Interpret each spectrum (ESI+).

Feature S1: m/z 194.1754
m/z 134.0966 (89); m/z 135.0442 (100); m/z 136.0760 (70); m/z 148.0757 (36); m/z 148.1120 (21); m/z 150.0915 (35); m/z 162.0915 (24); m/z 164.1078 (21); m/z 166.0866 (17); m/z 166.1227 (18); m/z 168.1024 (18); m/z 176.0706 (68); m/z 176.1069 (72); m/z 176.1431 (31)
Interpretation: No confident match or formula. RT 3.1 min.

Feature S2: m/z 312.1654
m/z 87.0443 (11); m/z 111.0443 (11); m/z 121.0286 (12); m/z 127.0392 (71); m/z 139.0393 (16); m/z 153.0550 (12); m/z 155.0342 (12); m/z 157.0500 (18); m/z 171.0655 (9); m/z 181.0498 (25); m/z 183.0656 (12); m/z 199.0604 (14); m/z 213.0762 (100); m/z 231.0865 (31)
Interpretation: Low-mass fragments fit 111.0443 C6H7O2+, 87.0443 C4H7O2+. RT 3.1 min.

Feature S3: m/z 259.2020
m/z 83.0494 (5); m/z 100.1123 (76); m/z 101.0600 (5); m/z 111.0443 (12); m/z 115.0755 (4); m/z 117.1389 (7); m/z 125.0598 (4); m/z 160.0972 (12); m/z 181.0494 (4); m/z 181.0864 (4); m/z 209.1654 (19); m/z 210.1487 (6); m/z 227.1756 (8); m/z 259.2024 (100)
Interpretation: Low-mass fragments fit 160.0972 C7H14NO3+, 117.1389 C6H17N2+, 101.0600 C5H9O2+, 100.1123 C6H14N+, 83.0494 C5H7O+. RT 3.2 min.

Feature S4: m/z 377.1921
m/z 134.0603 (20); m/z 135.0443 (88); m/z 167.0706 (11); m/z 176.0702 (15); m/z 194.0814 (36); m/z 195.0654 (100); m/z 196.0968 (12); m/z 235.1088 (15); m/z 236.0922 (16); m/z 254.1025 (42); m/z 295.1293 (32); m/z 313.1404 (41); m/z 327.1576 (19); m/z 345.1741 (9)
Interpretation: No annotation. RT 3.2 min.

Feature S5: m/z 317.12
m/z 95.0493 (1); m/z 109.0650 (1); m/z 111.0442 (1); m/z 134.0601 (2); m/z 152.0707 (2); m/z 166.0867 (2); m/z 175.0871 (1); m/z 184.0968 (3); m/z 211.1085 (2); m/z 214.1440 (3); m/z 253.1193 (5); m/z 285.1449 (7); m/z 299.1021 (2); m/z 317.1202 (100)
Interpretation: Low-mass fragments fit 111.0442 C6H7O2+, 109.0650 C7H9O+, 95.0493 C6H7O+. RT 3.1 min.

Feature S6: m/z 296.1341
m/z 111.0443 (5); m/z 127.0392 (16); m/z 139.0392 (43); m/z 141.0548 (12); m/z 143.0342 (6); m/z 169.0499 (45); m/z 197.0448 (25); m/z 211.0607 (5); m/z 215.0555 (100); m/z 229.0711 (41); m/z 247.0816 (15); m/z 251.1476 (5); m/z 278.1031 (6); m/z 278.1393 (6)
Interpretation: No confident match or formula. RT 3.2 min.

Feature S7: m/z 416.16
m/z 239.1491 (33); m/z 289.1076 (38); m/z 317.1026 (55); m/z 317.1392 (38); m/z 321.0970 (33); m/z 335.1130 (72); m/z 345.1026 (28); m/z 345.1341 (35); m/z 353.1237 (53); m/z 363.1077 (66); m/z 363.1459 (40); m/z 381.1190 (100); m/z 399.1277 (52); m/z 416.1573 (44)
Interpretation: No annotation. RT 3.2 min.

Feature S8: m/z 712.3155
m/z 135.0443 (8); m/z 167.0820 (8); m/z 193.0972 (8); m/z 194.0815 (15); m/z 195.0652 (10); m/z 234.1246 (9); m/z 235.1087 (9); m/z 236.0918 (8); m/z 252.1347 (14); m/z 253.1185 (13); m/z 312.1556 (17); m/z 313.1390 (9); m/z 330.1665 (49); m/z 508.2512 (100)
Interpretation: Low-mass fragments fit 167.0820 C8H11N2O2+. RT 3.1 min.

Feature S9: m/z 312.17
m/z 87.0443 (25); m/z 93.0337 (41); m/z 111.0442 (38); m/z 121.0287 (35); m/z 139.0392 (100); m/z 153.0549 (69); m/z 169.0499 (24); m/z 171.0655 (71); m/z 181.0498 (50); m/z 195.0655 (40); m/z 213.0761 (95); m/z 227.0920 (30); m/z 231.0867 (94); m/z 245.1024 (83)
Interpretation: Low-mass fragments fit 111.0442 C6H7O2+, 93.0337 C6H5O+, 87.0443 C4H7O2+. RT 3.0 min.

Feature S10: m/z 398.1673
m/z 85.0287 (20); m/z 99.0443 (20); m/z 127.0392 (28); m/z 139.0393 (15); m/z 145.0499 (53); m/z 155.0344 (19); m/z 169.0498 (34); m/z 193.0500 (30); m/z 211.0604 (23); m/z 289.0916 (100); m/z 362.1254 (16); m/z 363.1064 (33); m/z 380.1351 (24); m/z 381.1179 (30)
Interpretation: Low-mass fragments fit 155.0344 C7H7O4+, 139.0393 C7H7O3+, 127.0392 C6H7O3+, 99.0443 C5H7O2+, 85.0287 C4H5O2+. RT 3.1 min.

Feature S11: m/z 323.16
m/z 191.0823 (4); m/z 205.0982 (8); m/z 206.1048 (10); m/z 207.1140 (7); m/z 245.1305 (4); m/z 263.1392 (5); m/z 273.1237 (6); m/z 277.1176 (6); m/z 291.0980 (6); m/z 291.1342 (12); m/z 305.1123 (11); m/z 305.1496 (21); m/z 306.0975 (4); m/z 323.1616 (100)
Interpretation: Not annotated. RT 3.2 min.

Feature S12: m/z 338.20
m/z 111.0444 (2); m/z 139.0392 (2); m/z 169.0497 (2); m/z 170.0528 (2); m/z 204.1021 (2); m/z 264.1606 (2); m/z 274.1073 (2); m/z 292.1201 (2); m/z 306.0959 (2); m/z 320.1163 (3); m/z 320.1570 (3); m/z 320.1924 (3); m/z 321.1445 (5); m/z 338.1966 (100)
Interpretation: Low-mass fragments fit 111.0444 C6H7O2+. RT 3.1 min.

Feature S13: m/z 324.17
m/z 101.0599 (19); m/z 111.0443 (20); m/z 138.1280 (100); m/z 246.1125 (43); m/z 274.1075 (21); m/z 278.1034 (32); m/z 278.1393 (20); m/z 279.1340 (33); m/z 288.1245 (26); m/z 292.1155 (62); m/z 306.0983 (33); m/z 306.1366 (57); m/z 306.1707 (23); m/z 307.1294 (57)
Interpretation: Low-mass fragments fit 138.1280 C9H16N+, 111.0443 C6H7O2+, 101.0599 C5H9O2+. RT 3.2 min.

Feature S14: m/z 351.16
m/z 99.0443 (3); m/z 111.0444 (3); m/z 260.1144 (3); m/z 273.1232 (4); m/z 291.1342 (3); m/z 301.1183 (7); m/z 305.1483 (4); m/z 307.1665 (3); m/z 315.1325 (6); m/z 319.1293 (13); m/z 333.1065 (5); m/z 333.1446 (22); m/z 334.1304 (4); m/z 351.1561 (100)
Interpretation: Low-mass fragments fit 111.0444 C6H7O2+, 99.0443 C5H7O2+. RT 3.1 min.

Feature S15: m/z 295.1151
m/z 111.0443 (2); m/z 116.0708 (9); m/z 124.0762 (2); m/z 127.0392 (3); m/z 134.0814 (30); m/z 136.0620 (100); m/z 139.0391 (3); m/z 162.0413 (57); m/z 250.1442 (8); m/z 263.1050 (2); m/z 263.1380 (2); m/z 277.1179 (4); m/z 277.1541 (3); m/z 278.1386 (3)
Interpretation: Low-mass fragments fit 162.0413 C6H4N5O+, 136.0620 C5H6N5+, 134.0814 C5H12NO3+, 116.0708 C5H10NO2+. Possible markers: 136.0620 (protonated adenine). RT 3.1 min.

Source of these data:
Study organism: Coral reef
Run details: setting: coral reef, Mo'orea (mesocosm incubation); material: seawater exudate (dissolved organic matter)
Data set: IIN - Coral Reef Metabolites Moorea
Keywords: GNPS, iin, coral reef, Moorea
